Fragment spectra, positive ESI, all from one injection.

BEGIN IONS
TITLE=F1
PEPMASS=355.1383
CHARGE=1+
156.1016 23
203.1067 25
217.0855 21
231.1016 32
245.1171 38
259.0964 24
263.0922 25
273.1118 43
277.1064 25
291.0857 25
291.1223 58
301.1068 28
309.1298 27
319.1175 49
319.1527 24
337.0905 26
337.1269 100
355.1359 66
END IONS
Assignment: Mass differences fit 2 H2O to 319.1175, 3 H2O to 301.1068, CH2O2 + H2O to 291.1223. It comes off at 4.6 min.

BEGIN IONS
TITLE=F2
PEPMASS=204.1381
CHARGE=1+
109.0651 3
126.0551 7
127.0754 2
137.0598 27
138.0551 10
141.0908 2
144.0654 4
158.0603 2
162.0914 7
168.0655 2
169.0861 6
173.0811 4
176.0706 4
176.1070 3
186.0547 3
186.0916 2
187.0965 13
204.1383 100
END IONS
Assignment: Tentative composition C13H18NO+. May be an in-source fragment. It comes off at 4.6 min.

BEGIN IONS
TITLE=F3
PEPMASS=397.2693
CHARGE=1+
98.0968 2 C6H12N+
182.1540 2 C11H20NO+
220.9079 2
244.2059 2 C17H26N+
261.2321 1
262.2172 2 C17H28NO+
273.1120 2
279.2429 38 C17H31N2O+
297.2534 22 C17H33N2O2+
301.1085 1
315.1228 2
319.1162 1
333.1324 3
351.1429 2
361.1264 2
379.1372 4
379.2587 13 C21H35N2O4+ loss of H2O
397.2693 100 C21H37N2O5+ precursor
END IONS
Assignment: Tentative composition C21H37N2O5+. It comes off at 4.6 min.

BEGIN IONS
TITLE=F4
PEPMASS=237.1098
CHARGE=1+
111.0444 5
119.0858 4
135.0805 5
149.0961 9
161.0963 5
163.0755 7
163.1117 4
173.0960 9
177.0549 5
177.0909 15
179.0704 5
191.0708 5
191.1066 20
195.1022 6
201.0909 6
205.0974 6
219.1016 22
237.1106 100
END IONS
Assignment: Low-mass fragments fit 111.0444 C6H7O2+. It comes off at 4.6 min.

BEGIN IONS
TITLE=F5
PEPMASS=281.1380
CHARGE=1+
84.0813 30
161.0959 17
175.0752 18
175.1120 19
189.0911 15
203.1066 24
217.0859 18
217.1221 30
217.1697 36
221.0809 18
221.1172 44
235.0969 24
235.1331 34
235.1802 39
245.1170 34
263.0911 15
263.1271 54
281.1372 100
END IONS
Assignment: Mass differences fit H2O to 263.1271, 2 H2O to 245.1170, CH2O2 to 235.1331, C2H4O2 to 221.1172. Low-mass fragments fit 161.0959 C11H13O+, 84.0813 C5H10N+. It comes off at 4.6 min.

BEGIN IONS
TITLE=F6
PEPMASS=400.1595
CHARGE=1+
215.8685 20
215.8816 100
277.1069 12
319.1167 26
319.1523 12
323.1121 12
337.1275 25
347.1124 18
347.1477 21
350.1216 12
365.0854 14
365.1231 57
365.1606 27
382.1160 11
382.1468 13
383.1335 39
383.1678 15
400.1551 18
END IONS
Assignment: C18H26NO9+; most likely C18H22O9 as [M+NH4]+. No structure assigned. It comes off at 4.7 min.

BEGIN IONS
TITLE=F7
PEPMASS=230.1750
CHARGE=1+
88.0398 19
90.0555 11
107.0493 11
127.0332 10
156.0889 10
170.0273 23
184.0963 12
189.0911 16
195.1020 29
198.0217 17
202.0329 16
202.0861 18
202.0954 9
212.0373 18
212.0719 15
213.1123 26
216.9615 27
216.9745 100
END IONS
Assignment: Tentative composition C12H24NO3+. This scan alone may not settle the call. It comes off at 4.7 min.

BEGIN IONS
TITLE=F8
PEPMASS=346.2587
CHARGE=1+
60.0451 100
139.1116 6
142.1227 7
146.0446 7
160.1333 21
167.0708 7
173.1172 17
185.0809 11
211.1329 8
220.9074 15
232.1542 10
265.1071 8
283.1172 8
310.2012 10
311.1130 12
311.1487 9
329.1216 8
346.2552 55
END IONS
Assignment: Low-mass fragments fit 173.1172 C9H17O3+, 160.1333 C8H18NO2+, 142.1227 C8H16NO+, 139.1116 C9H15O+. It comes off at 4.8 min.

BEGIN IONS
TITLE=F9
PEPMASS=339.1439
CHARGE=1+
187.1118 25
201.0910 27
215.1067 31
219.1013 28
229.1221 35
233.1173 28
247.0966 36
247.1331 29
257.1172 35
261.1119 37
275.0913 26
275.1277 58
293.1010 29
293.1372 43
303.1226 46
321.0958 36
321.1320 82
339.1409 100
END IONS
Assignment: Mass differences fit 2 H2O to 303.1226, CH2O2 + H2O to 275.1277. It comes off at 4.8 min.

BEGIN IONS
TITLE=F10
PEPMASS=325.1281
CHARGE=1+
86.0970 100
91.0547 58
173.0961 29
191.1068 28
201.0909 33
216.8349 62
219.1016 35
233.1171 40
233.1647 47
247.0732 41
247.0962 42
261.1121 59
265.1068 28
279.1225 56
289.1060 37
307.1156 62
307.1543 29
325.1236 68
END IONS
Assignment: Mass differences fit CH2O2 to 279.1225, C2H4O2 to 265.1068, CH2O2 + H2O to 261.1121. Low-mass fragments fit 91.0547 C7H7+, 86.0970 C5H12N+. It comes off at 4.9 min.

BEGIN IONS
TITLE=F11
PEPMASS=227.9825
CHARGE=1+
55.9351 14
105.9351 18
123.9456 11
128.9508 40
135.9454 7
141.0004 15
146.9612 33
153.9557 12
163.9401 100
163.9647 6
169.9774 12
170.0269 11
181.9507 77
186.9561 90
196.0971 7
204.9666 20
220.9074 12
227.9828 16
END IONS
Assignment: Reads as inorganic or metal-containing ion. It comes off at 4.9 min.

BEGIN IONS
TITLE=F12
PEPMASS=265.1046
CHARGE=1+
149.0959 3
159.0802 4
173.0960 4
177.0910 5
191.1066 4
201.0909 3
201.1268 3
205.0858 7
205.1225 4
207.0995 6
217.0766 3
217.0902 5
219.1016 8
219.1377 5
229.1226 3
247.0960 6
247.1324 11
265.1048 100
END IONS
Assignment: Ion formula C12H18NaO5+; adduct and structure open. Another ion of the same compound would help confirm this. It comes off at 4.9 min.

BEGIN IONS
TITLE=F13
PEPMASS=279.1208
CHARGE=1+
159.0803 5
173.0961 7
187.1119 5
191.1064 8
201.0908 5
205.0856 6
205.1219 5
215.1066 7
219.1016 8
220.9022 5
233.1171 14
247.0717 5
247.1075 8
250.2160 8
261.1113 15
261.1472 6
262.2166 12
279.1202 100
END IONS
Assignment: Tentative composition C13H20NaO5+. Another ion of the same compound would help confirm this. It comes off at 4.9 min.

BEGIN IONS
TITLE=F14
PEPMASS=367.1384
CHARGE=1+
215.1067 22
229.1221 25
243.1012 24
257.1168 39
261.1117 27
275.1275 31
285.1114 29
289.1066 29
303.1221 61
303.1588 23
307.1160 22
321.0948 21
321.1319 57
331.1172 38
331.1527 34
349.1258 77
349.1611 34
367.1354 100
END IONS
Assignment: Mass differences fit 2 H2O to 331.1172, CH2O2 + H2O to 303.1221. It comes off at 4.9 min.

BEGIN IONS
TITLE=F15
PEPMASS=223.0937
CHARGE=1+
107.0859 7 C8H11+
109.0651 6 C7H9O+
121.1014 6 C9H13+
125.0962 5 C8H13O+ loss of C2H3NaO3
135.0803 6 C9H11O+ loss of CH5NaO3
145.1011 5
147.0804 6 C10H11O+ loss of H5NaO3
149.0961 6 C10H13O+ loss of H3NaO3
159.1168 5
163.0752 10 C10H11O2+ loss of H5NaO2
163.1115 12
165.0910 10 C10H13O2+ loss of H3NaO2
177.0909 10
177.1272 6
205.0861 7
205.1223 16
205.1334 4
223.0943 100 C10H16NaO4+ precursor
END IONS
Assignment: C10H16NaO4+; most likely C10H16O4 as [M+Na]+. No structure assigned. It comes off at 4.9 min.
Chance of each structure for C10H16O4 [M+Na]+: Camphoric acid, CC1(C(=O)O)CCC(C(=O)O)C1(C)C, p=0.09; none of these, p=0.91

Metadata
Source given for the study: environmental samples
Preparation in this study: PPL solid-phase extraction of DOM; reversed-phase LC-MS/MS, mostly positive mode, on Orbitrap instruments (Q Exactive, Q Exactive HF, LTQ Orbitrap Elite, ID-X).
Material: algae extract 45% in marine DOM
Method: laboratory 8
Extract: PPL solid-phase extraction
Project: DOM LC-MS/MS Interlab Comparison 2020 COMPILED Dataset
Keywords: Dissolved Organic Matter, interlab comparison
